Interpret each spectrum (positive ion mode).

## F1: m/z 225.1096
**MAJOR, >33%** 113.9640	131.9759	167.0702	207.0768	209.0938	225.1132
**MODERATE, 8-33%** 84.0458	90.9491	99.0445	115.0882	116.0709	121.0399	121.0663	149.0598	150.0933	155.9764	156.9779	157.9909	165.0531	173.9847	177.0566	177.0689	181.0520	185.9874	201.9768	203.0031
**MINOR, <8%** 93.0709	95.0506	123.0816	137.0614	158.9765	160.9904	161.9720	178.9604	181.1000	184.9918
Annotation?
Small ions: 116.0709 C5H10NO2+, 99.0445 C5H7O2+. No formula scored well. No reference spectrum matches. Observed at 0.5 min.

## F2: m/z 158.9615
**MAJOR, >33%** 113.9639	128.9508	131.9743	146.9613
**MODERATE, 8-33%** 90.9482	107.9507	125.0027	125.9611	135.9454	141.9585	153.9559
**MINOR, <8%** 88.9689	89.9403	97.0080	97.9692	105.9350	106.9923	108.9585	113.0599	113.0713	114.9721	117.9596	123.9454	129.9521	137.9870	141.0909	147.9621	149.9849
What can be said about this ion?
Reads as inorganic or metal-containing ion. Observed at 0.6 min.

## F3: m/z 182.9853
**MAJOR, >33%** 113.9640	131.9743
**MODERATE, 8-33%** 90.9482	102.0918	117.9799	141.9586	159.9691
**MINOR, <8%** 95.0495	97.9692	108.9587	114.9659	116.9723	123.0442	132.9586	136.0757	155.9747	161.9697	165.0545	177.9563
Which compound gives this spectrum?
Reads as inorganic or metal-containing ion. Observed at 0.5 min.

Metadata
Listed for the study as a whole: Homo sapiens, environmental samples
Instrument: Orbitrap (Q-Exactive)
Study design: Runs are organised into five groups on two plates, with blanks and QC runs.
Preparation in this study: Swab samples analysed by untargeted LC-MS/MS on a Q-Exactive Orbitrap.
Material: swab
Accession: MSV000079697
